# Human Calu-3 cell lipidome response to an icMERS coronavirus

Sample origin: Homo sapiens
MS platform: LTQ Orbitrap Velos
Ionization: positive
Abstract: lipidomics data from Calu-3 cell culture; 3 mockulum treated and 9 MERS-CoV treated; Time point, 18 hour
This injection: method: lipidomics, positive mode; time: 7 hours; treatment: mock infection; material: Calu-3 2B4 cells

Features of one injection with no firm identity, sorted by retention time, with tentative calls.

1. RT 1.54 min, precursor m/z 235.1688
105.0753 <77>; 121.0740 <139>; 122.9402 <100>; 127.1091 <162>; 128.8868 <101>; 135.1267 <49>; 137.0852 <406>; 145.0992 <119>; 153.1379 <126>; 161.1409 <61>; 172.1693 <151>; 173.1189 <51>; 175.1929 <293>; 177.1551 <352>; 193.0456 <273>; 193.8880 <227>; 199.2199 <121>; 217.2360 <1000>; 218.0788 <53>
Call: Fragments with one fitting formula: 172.1693 C10H22NO+. No confident formula. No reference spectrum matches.

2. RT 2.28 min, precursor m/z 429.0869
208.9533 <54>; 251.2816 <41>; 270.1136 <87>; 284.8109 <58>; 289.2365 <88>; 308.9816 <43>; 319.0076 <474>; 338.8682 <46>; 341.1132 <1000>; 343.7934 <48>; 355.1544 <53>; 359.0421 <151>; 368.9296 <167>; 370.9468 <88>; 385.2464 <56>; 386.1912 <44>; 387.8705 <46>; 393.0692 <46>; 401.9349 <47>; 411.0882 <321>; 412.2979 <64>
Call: Reads as siloxane background ion. This scan alone may not settle the call.

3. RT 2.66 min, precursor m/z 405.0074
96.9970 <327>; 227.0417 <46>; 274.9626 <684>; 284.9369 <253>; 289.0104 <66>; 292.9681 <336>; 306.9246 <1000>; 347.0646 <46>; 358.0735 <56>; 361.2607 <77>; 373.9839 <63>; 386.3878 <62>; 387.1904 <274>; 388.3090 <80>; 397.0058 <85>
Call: Best ion formula, uncertain: C15H15N2NaO4PS2+.

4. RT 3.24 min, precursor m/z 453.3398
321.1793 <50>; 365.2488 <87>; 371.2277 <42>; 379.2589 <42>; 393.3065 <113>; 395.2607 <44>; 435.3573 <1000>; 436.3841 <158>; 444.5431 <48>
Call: Ion formula C24H45N4O4+; adduct and structure open. This scan alone may not settle the call. Much of the strong signal is not assigned to this ion.

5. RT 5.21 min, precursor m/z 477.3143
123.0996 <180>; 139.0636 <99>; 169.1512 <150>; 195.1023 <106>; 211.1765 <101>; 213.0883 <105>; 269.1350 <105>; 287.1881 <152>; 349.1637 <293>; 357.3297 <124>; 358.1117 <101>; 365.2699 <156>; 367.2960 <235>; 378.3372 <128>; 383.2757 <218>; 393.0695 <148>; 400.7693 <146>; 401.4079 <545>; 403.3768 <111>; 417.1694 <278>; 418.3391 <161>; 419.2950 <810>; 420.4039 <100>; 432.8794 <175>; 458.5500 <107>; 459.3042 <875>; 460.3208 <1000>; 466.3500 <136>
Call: Losses from the precursor: H2O to 459.3042. No confident formula. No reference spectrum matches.

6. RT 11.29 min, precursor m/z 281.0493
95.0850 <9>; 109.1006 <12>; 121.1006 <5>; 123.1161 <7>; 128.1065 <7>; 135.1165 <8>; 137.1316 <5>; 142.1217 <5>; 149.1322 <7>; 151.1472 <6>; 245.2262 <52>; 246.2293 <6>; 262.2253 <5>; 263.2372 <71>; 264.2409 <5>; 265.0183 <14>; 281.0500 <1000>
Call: No confident formula. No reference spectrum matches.

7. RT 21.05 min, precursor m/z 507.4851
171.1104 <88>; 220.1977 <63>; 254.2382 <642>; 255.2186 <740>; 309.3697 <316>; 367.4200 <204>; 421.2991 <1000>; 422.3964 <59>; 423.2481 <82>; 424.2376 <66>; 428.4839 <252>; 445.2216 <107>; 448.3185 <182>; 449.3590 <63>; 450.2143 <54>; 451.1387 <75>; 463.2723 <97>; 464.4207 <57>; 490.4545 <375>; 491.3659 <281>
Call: Best ion formula, uncertain: C32H63N2O2+. This scan alone may not settle the call. Much of the strong signal is not assigned to this ion.

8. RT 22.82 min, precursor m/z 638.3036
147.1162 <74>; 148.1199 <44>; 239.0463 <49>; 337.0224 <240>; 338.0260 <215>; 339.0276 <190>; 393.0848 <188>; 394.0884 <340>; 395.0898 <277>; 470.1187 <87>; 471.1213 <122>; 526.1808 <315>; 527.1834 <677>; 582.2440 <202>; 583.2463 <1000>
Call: Losses from the precursor: C4H8 to 582.2440. Fragments with one fitting formula: 147.1162 C11H15+. No confident formula. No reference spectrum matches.

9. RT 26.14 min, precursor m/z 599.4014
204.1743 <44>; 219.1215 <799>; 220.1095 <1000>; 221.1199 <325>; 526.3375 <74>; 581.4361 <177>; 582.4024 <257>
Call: Ranked ion formulas (unconfirmed): C35H55N2O6+ 0.40. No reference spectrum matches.

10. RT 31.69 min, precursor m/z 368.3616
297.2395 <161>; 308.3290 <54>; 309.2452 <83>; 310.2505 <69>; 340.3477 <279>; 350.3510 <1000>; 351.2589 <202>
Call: Ranked ion formulas (unconfirmed): C22H46N3O+ 0.20. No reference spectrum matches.

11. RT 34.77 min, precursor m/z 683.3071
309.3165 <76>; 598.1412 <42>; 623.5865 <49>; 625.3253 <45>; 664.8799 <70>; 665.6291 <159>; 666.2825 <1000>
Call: Losses from the precursor: NH3 to 666.2825. No confident formula. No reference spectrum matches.

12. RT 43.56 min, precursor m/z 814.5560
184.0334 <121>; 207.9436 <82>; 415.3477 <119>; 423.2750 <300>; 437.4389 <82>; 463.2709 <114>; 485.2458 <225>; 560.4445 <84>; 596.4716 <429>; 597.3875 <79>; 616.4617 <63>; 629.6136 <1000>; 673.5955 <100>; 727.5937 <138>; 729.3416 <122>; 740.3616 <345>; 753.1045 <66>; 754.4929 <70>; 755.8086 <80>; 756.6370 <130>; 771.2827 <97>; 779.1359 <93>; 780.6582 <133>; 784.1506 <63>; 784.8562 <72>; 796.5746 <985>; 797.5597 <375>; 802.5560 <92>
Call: Best ion formula, uncertain: C44H81NO10P+. This scan alone may not settle the call.

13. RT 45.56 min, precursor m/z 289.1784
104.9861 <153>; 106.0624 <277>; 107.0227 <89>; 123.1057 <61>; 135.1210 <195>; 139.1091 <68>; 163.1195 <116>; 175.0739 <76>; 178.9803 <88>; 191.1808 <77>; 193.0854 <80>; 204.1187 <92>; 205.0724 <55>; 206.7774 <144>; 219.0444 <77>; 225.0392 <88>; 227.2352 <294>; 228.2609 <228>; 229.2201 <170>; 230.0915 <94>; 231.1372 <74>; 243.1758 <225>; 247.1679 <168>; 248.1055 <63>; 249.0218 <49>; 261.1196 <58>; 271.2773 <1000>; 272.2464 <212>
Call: Losses from the precursor: C2H2O to 247.1679. Best ion formula, uncertain: C18H25O3+. This scan alone may not settle the call. Much of the strong signal is not assigned to this ion.

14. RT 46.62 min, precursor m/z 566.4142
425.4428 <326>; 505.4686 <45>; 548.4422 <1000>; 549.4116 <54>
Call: Ion formula C29H61NO7P+; adduct and structure open. This scan alone may not settle the call. Much of the strong signal is not assigned to this ion.

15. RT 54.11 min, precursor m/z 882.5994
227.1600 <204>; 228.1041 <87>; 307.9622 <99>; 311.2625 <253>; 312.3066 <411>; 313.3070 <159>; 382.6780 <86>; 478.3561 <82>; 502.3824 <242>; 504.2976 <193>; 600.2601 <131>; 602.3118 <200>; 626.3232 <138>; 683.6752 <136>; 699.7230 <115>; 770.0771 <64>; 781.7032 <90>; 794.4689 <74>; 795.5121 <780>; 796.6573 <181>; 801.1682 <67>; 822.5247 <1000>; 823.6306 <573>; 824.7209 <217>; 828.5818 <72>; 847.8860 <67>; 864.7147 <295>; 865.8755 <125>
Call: Best ion formula, uncertain: C45H89NO13P+.
